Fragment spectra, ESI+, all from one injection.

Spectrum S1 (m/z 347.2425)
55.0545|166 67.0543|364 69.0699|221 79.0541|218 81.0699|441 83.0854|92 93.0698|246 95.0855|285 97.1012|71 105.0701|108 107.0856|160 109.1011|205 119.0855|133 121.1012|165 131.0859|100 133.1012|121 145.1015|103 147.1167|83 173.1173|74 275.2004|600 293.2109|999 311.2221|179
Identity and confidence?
Mass differences fit 2 H2O to 311.2221, 3 H2O to 293.2109. Ion C18H35O6+, likely [M+H]+ of C18H34O6; structure open. Likely class: Fatty Acyls. Estimated probability 0.97. Elutes at 5.4 min.
Candidates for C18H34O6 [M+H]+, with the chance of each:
  Phloionic acid, O=C(O)CCCCCCCC(O)C(O)CCCCCCCC(=O)O (0.30)
  none of these (0.70)

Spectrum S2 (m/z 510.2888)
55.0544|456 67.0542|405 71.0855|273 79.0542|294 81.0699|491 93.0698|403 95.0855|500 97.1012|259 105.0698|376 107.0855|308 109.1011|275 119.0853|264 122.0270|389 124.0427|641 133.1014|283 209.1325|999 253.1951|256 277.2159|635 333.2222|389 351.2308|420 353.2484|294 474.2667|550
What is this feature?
Mass differences fit 2 H2O to 474.2667. Ion C27H44NO6S+, likely [M+H]+ of C27H43NO6S; structure open. This scan alone may not settle the call. Estimated probability 0.89. Elutes at 5.3 min.
Candidates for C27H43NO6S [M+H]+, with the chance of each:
  CC(CCC(=O)NC(CS)C(=O)O)C1CCC2C3C(O)CC4CC(O)CCC4(C)C3CC(=O)C12C (in silico) (0.13)
  none of these (0.87)

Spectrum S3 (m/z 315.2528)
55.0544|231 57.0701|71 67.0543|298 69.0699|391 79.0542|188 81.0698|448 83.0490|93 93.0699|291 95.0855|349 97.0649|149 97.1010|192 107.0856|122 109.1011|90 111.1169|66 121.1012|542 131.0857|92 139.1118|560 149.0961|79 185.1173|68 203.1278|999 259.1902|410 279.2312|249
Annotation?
Mass differences fit 2 H2O to 279.2312, C4H8 to 259.1902. Likely Dibutyl sebacate, CCCCOC(=O)CCCCCCCCC(=O)OCCCC (C18H34O4, [M+H]+). Likely class: Fatty Acyls. Estimated probability 0.85. Elutes at 5.6 min.
Candidates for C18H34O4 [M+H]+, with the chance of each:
  Dibutyl sebacate, CCCCOC(=O)CCCCCCCCC(=O)OCCCC (0.85)
  none of these (0.15)

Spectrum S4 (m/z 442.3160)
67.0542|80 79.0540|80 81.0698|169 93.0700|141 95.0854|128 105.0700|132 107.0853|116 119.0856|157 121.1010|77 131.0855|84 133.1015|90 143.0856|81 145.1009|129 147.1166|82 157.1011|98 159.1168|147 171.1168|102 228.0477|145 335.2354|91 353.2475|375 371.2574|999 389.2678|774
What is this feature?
[M+NH4]+ of C24H40O6; a weak lead is alpha-Phocaecholic acid, CC(CC(O)C(=O)O)C1CCC2C3C(O)CC4CC(O)CCC4(C)C3CC(O)C12C or something close to it. Likely class: Steroids and steroid derivatives. Estimated probability 0.51. Elutes at 5.6 min.
Candidates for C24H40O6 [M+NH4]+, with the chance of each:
  alpha-Phocaecholic acid, CC(CC(O)C(=O)O)C1CCC2C3C(O)CC4CC(O)CCC4(C)C3CC(O)C12C (0.30)
  CC(CC(O)C(=O)O)C1CC(O)C2C3C(O)CC4CC(O)CCC4(C)C3CCC12C (0.11)
  1b,3a,7b-Trihydroxy-5b-cholanoic acid, CC12CCC3C(C(O)CC4CC(O)CC(O)C43C)C1CCC2C(O)CCCC(=O)O (0.08)
  CC(CCC(=O)O)C1CCC2C3C(O)CC4CC(O)CCC4(CO)C3CC(O)C12C (0.04)
  CC(CCC(=O)O)C1(O)CCC2C3C(O)CC4CC(O)CCC4(C)C3CC(O)C21C (0.03)
  none of these (0.44)

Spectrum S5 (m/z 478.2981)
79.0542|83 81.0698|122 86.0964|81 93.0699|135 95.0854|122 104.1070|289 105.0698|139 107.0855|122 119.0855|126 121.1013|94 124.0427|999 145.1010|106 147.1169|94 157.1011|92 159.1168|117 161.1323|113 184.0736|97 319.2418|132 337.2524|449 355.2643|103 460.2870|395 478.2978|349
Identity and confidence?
Mass differences fit H2O to 460.2870. Ion formula probably C27H44NO4S+. This scan alone may not settle the call. Estimated probability 0.83. Elutes at 5.3 min.

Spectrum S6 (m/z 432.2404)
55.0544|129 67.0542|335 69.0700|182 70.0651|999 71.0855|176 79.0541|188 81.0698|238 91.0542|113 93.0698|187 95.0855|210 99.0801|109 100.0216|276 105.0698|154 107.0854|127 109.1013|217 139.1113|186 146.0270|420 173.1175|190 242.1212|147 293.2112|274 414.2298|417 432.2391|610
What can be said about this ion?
Mass differences fit H2O to 414.2298. Ion formula probably C21H38NO6S+. This scan alone may not settle the call. Estimated probability 0.66. Elutes at 5.3 min.

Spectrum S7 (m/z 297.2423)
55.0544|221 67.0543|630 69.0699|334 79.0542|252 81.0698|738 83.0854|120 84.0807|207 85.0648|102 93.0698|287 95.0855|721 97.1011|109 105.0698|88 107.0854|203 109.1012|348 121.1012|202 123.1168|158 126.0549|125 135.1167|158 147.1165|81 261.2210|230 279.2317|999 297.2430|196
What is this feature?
Mass differences fit H2O to 279.2317, 2 H2O to 261.2210. Fragments with one fitting formula: 95.0855 C7H11+, 81.0698 C6H9+, 67.0543 C5H7+. No confident formula. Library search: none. Elutes at 5.5 min.

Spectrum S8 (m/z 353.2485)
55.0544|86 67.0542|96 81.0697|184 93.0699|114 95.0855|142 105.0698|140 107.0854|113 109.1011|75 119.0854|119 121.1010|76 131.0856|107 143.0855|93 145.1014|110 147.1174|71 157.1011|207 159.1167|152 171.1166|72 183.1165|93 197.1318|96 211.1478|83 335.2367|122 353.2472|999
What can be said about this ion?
Ion formula probably C24H33O2+. Estimated probability 0.81. Elutes at 5.4 min.

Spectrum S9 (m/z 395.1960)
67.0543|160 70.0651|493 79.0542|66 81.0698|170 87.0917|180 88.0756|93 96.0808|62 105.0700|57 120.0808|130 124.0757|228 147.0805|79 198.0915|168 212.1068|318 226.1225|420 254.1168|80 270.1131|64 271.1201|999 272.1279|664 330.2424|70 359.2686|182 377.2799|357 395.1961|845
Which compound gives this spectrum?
Ion C23H27N2O4+, likely [M+H]+ of C23H26N2O4; structure open. This scan alone may not settle the call. Estimated probability 0.85. Elutes at 5.5 min.
Candidates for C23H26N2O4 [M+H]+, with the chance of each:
  COc1cc(C=CC(=O)N(CCCCN)C(=O)C=Cc2ccccc2)ccc1O (in silico) (0.08)
  COc1cc(C=CC(O)=NCCCCNC(=O)C=Cc2ccccc2)ccc1O (in silico) (0.04)
  none of these (0.88)

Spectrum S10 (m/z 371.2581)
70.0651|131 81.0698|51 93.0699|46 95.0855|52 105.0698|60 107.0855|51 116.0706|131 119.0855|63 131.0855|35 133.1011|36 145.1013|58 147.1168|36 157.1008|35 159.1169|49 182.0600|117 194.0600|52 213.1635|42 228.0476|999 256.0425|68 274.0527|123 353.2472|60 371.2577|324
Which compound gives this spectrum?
Fragments with one fitting formula: 119.0855 C9H11+, 116.0706 C5H10NO2+, 70.0651 C4H8N+. No confident formula. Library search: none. Elutes at 5.5 min.

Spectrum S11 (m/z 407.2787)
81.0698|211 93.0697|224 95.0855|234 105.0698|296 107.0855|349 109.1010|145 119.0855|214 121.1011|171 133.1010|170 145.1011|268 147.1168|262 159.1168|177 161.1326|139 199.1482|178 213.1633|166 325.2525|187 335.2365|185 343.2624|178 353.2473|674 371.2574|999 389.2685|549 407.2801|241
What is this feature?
Mass differences fit H2O to 389.2685, 2 H2O to 371.2574, 3 H2O to 353.2473, CH2O2 + H2O to 343.2624. Fragments: 389.2685 C24H37O4+, 371.2574 C24H35O3+, 353.2473 C24H33O2+. Ion C24H39O5+, likely [M+H]+ of C24H38O5; structure open. Likely class: Steroids and steroid derivatives. Estimated probability 0.85. Elutes at 5.5 min.
Candidates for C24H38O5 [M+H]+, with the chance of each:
  CC(CCC(=O)O)C1CCC2C3C(=O)C(O)C4CC(O)CCC4(C)C3CCC12C (0.05)
  3alpha,12beta-Dihydroxy-11-oxo-5beta-cholan-24-oic Acid, CC(CCC(=O)O)C1CCC2C3CCC4CC(O)CCC4(C)C3C(=O)C(O)C12C (0.04)
  CC(CCC(=O)O)C1CCC2C3C(=O)CC4CC(O)CCC4(C)C3C(O)CC12C (0.03)
  CC12CCC(O)CC1C(=O)CC1C2CCC2(C)C(C(CO)CCC(=O)O)CCC12 (in silico) (0.03)
  none of these (0.85)

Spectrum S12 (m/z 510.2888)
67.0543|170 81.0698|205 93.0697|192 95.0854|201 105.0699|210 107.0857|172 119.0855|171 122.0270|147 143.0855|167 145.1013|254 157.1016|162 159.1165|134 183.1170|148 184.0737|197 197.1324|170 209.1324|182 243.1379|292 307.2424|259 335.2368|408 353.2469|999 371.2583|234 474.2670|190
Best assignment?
Mass differences fit 2 H2O to 474.2670. Ion C27H44NO6S+, likely [M+H]+ of C27H43NO6S; structure open. Estimated probability 0.80. Elutes at 5.3 min.
Candidates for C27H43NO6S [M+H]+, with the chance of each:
  CC(CCC(=O)NC(CS)C(=O)O)C1CCC2C3C(O)CC4CC(O)CCC4(C)C3CC(=O)C12C (in silico) (0.17)
  none of these (0.83)

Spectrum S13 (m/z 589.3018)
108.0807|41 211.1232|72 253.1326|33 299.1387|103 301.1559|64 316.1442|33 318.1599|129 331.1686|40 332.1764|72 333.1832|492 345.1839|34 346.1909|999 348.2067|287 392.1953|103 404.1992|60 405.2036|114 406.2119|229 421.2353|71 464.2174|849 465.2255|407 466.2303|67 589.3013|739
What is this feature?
Main product ions: 464.2174 C26H30N3O5+, 406.2119 C24H28N3O3+, 348.2067 C22H26N3O+, 346.1909 C22H24N3O+. Ion C33H41N4O6+, likely [M+H]+ of C33H40N4O6; structure open. Estimated probability 0.85. Elutes at 5.4 min.
Candidates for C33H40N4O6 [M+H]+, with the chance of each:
  CC=C1C(=CC2=NC(=Cc3[nH]c(CC4NC(=O)C(CC)=C4C)c(C)c3CCC(=O)O)C(CCC(=O)O)=C2C)NC(=O)C1C (in silico) (0.10)
  none of these (0.90)

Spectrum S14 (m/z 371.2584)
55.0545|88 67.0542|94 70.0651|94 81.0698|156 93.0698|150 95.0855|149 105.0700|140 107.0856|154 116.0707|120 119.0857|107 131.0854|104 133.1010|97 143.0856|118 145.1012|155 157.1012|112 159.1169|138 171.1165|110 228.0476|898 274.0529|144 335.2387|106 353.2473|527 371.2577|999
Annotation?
Mass differences fit H2O to 353.2473. Fragments with one fitting formula: 145.1012 C11H13+, 107.0856 C8H11+, 81.0698 C6H9+. No confident formula. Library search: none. Elutes at 5.5 min.

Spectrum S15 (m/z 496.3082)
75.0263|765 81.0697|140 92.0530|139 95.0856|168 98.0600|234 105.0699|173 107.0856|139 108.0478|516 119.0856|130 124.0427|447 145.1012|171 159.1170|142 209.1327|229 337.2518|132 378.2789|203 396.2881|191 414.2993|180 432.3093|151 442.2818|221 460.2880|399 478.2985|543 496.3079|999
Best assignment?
Mass differences fit H2O to 478.2985, 2 H2O to 460.2880. Ion formula probably C27H46NO5S+. Estimated probability 0.75. Elutes at 5.5 min.
Candidates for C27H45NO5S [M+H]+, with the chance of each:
  CC(CCC(=O)NCCS(C)=O)C1CCC2C3C(=O)CC4CC(O)CCC4(C)C3CC(O)C12C (0.32)
  none of these (0.68)

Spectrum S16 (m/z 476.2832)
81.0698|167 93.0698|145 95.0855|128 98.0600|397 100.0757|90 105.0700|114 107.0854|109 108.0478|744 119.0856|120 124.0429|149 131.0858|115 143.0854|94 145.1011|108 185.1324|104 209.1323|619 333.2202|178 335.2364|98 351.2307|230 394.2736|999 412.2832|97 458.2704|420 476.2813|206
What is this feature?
Ion formula probably C27H42NO4S+. Estimated probability 0.54. Elutes at 5.5 min.
Candidates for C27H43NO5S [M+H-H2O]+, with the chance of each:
  CC(CCC(=O)NCCS(C)=O)C1CCC2C3C(O)CC4=CC(=O)CCC4(C)C3CC(O)C12C (in silico) (0.16)
  none of these (0.84)

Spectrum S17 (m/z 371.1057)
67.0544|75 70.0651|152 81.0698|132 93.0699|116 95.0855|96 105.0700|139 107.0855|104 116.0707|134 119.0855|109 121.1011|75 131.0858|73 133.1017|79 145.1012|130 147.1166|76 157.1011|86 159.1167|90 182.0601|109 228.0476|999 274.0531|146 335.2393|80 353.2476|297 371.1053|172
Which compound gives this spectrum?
Ion formula probably C19H19N2O4S+. Likely class: Carboxylic acids and derivatives. Estimated probability 0.75. Elutes at 5.5 min.

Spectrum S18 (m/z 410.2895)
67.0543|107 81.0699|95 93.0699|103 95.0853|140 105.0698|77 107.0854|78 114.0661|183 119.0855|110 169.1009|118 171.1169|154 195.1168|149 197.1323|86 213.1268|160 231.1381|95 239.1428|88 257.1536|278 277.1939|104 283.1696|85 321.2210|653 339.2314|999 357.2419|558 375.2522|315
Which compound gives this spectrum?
Mass differences fit H2O + NH3 to 375.2522. Ion formula probably C23H40NO5+. Estimated probability 0.69. Elutes at 5.4 min.
Candidates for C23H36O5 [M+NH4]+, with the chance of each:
  CC(CC(=O)O)C1CCC2C3C(=O)CC4CC(O)CCC4(C)C3CC(O)C12C (0.37)
  20,22-dihydrodigoxigenin, CC12CCC(O)CC1CCC1C2CC(O)C2(C)C(C3COC(=O)C3)CCC12O (0.12)
  CC12CCC(=O)CC1CC(O)C1C2CC(O)C2(C)C(CCCC(=O)O)CCC12 (0.05)
  CC(CCC(=O)O)C1CCC2C3C(O)CC4CC(O)CCC4(C)C3CC3OC312 (0.05)
  none of these (0.41)

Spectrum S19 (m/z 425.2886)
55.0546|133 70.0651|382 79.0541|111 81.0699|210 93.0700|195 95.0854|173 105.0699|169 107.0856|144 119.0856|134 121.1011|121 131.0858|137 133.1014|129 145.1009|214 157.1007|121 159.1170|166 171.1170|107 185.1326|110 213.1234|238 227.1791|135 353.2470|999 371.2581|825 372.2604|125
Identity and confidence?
Mass differences fit 3 H2O to 371.2581. Fragments with one fitting formula: 145.1009 C11H13+, 81.0699 C6H9+, 70.0651 C4H8N+. Commonly read as 70.0651 (proline immonium), though other structures fit. No confident formula. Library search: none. Elutes at 5.6 min.

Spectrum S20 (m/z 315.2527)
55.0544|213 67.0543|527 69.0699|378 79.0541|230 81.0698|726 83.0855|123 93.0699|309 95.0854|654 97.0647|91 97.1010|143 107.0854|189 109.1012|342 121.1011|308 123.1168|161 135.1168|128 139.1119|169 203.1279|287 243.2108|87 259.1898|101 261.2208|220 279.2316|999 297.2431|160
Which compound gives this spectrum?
Mass differences fit H2O to 297.2431, 2 H2O to 279.2316, 3 H2O to 261.2208, C4H8 to 259.1898. Tentatively the lipid FA 18:1;O2 (C18H34O4, [M+H]+). Estimated probability 0.55. Elutes at 5.5 min.

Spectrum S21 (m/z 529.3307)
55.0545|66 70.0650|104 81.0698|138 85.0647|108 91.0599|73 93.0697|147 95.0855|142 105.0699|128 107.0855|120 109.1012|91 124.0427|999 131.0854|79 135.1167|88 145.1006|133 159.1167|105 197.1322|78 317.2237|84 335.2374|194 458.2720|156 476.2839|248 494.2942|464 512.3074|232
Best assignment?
Mass differences fit H2O + NH3 to 494.2942. Ion C27H49N2O6S+, likely [M+NH4]+ of C27H45NO6S; structure open. Estimated probability 0.90. Elutes at 5.5 min.
Candidates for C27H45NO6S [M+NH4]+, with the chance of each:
  CC(CCC(=O)NCCS(C)(=O)=O)C1CCC2C3C(=O)C(O)C4CC(O)CCC4(C)C3CCC12C (in silico) (0.12)
  none of these (0.88)

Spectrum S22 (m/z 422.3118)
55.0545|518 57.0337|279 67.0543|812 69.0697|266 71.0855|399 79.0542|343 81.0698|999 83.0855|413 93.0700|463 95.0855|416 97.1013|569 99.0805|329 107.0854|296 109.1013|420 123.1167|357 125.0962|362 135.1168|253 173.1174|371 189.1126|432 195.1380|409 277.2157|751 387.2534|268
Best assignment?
Likely the lipid MG 18:1;O3 (C21H40O7, [M+NH4]+). Estimated probability 0.82. Elutes at 5.5 min.

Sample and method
Source: Mus musculus
Instrument: Q Exactive
Study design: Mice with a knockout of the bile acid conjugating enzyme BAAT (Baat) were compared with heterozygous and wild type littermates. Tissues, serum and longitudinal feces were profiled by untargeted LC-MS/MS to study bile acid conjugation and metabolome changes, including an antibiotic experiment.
Genotype: Baat knockout
Material: feces
Extract: 70% methanol
Title: BAAT knockout mouse metabolome
